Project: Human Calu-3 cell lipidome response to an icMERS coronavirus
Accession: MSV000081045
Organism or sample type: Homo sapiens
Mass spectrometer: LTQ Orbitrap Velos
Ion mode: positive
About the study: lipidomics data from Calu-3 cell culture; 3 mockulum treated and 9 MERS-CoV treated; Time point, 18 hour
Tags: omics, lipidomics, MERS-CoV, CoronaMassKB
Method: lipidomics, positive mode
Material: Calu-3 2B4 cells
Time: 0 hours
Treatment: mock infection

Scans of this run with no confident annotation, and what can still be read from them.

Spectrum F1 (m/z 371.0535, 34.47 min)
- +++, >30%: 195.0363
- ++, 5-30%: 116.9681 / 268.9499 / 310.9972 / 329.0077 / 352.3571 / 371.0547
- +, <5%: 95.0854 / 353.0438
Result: Reads as metal adduct ion. This scan alone may not settle the call.

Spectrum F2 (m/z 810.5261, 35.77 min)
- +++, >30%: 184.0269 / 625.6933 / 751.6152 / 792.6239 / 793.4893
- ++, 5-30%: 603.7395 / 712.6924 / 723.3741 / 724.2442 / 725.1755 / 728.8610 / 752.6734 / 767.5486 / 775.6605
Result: Best ion formula, uncertain: C44H77NO10P+. This scan alone may not settle the call. Some main peaks are unassigned, so the spectrum may be mixed.

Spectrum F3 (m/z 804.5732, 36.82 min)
- +++, >30%: 184.0733 [C5H15NO4P+]
- ++, 5-30%: 95.0852 [C7H11+] / 102.0546 [C4H8NO2+] / 109.1007 [C8H13+] / 121.1013 [C9H13+] / 605.5512 [C39H73O4+ loss of C4H10NO6P]
- +, <5%: 135.1187
Result: Best ion formula, uncertain: C43H83NO10P+.

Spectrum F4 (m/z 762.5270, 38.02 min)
- +++, >30%: 184.0079 / 577.5596
- ++, 5-30%: 185.0200 / 480.3524 / 621.4714 [C37H65O7+ loss of C3H12NO3P] / 744.6134
- +, <5%: 523.4843
Result: Best ion formula, uncertain: C40H77NO10P+. This scan alone may not settle the call.

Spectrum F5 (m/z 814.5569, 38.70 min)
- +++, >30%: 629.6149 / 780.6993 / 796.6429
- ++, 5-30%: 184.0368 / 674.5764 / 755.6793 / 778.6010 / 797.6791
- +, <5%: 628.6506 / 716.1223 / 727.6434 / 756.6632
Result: Best ion formula, uncertain: C44H81NO10P+. Some main peaks are unassigned, so the spectrum may be mixed.

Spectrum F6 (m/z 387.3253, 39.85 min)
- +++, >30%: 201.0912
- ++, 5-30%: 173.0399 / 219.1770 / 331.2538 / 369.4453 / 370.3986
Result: Candidate ion formulas, none certain: C26H43O2+, score 0.19.

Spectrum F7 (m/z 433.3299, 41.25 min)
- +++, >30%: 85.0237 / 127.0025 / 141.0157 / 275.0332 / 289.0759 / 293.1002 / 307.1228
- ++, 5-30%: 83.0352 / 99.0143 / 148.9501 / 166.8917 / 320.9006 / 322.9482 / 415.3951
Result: Best ion formula, uncertain: C27H45O4+. Some main peaks are unassigned, so the spectrum may be mixed.

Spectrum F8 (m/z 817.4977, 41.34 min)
- +++, >30%: 505.2679 [C26H43NaO6P+]
- ++, 5-30%: 407.2701 / 433.2540 [C32H33O+] / 632.7086 / 799.6345
Result: Best ion formula, uncertain: C44H75NaO10P+.

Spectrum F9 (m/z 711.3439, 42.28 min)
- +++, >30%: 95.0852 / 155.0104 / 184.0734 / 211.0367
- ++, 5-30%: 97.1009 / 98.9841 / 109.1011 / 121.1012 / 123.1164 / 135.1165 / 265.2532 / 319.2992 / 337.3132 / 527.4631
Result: Fragments with one fitting formula: 135.1165 C10H15+, 123.1164 C9H15+, 121.1012 C9H13+, 109.1011 C8H13+, 97.1009 C7H13+, 95.0852 C7H11+. Candidate ion formulas, none certain: C36H52N2NaO11+, score 0.10.

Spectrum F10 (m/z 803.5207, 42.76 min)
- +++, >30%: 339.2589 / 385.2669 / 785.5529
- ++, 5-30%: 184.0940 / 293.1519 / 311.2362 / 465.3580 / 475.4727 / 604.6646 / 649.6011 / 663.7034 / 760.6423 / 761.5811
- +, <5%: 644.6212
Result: Best ion formula, uncertain: C46H76O9P+. Some main peaks are unassigned, so the spectrum may be mixed.

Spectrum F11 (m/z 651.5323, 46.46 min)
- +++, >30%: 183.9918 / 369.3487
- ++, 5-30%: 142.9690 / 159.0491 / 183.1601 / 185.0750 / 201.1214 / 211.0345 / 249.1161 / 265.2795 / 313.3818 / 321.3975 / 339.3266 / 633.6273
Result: The ion is C43H71O4+. This scan alone may not settle the call. Some main peaks are unassigned, so the spectrum may be mixed.

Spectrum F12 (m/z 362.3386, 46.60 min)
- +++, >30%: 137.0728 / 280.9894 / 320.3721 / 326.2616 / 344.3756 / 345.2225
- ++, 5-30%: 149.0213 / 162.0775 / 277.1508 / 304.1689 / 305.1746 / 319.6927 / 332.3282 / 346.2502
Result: Mass differences fit CH2O to 332.3282. Fragments with one fitting formula: 162.0775 C7H8N5+.

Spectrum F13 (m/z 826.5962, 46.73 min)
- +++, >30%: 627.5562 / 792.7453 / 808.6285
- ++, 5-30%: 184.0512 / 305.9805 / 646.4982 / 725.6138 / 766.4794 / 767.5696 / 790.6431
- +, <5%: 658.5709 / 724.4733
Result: Best ion formula, uncertain: C46H85NO9P+. This scan alone may not settle the call. Some main peaks are unassigned, so the spectrum may be mixed.

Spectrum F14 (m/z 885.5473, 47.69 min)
- +++, >30%: 625.5895 [C43H77O2+]
- ++, 5-30%: 341.2860 / 867.6204
- +, <5%: 657.5312 [C38H73O8+]
Result: Likely formula C47H81O13P ([M+H]+, ion C47H82O13P+). Class: Glycerophospholipids. This scan alone may not settle the call.

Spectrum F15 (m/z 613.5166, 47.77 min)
- +++, >30%: 327.2896 [C20H39O3+] / 340.0049 / 613.5186 [C40H69O4+ precursor]
- ++, 5-30%: 95.0853 [C7H11+] / 97.1010 [C7H13+] / 109.1011 [C8H13+] / 119.0855 [C9H11+] / 123.1168 [C9H15+] / 133.1013 [C10H13+] / 137.1325 [C10H17+] / 203.1795 [C15H23+] / 239.2371 [C16H31O+] / 253.2529 [C17H33O+] / 381.2999 [C23H41O4+]
Result: Best ion formula, uncertain: C40H69O4+.

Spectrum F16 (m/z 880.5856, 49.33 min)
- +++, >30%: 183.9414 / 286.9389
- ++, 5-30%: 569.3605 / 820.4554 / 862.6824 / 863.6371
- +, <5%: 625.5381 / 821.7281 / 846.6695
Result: Best ion formula, uncertain: C45H87NO13P+. This ion alone may not settle the call. Some main peaks are unassigned, so the spectrum may be mixed.

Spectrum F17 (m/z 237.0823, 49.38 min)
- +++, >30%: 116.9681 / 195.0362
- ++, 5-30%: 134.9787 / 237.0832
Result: Reads as calcium adduct ion (CaC8H21O3S+).

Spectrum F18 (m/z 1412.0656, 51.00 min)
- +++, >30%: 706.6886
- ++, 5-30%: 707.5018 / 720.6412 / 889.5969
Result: The ion is C76H153N2O16P2+. This ion alone may not settle the call. Some main peaks are unassigned, so the spectrum may be mixed.

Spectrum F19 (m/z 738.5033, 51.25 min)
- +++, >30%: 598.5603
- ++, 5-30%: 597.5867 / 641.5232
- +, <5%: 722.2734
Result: Best ion formula, uncertain: C41H73NO8P+. This scan alone may not settle the call.

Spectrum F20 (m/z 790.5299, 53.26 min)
- +++, >30%: 184.0733 / 605.5509 / 649.5197
- ++, 5-30%: 91.0539 [C7H7+] / 93.0697 [C7H9+] / 95.0852 [C7H11+] / 97.1008 [C7H13+] / 107.0854 [C8H11+] / 109.1009 [C8H13+] / 121.1014 [C9H13+] / 131.0857 [C10H11+] / 135.1168 [C10H15+] / 265.2528 [C18H33O+] / 339.2897 [C21H39O3+]
Result: Best ion formula, uncertain: C43H78NNaO8P+. This scan alone may not settle the call.

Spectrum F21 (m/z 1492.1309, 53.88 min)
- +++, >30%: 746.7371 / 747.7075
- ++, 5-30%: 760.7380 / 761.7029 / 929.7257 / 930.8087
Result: Best ion formula, uncertain: C82H161N2O16P2+. This ion alone may not settle the call. Some main peaks are unassigned, so the spectrum may be mixed.

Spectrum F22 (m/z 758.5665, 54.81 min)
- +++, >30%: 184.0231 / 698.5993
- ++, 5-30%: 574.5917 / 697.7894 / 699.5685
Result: Best ion formula, uncertain: C42H81NO8P+.

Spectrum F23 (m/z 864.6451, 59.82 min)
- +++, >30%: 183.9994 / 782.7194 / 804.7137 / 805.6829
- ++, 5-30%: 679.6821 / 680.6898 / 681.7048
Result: Best ion formula, uncertain: C50H91NO8P+.

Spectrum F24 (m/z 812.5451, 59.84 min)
- +++, >30%: 146.9820 / 184.0735 [C5H15NO4P+]
- ++, 5-30%: 207.9984 / 605.5512 [C39H73O4+] / 606.5540 / 607.5578 / 627.5325 [C41H71O4+ loss of C3H8NO6P] / 628.5357 / 629.5395
- +, <5%: 120.9663 / 185.0771 / 752.5276
Result: A weak lead: PS 38:4, C44H78NO10P, [M+H]+. This scan alone may not settle the call.

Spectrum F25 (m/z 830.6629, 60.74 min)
- +++, >30%: 446.3852 [C25H52NO5+]
- ++, 5-30%: 184.0157 [C7H7NO3P+] / 385.3132 / 812.7034
Result: Likely formula C47H92NO8P ([M+H]+, ion C47H93NO8P+). Class: Glycerophospholipids.

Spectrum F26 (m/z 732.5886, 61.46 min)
- +++, >30%: 184.0735 [C5H15NO4P+] / 591.5717 [C39H75O3+ loss of C2H8NO4P]
- ++, 5-30%: 339.2899 [C21H39O3+] / 340.2933 / 341.2959
- +, <5%: 368.3245
Result: Best ion formula, uncertain: C41H83NO7P+. Class: Glycerophospholipids.

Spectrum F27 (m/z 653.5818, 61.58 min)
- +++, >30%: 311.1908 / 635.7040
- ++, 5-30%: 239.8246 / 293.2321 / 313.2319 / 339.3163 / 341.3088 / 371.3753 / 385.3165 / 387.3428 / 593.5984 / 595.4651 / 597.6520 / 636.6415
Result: Best ion formula, uncertain: C42H78NaO3+. This ion alone may not settle the call.

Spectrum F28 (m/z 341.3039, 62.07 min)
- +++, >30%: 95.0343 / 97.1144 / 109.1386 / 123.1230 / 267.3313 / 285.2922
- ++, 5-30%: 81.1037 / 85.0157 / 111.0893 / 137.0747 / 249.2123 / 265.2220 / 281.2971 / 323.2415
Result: Best ion formula, uncertain: C21H41O3+. This scan alone may not settle the call. Some main peaks are unassigned, so the spectrum may be mixed.

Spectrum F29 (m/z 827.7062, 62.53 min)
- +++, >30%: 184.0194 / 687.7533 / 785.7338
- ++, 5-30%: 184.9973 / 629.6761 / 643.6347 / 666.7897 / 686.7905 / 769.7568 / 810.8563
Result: Best ion formula, uncertain: C48H95N2O8+. This ion alone may not settle the call. Some main peaks are unassigned, so the spectrum may be mixed.
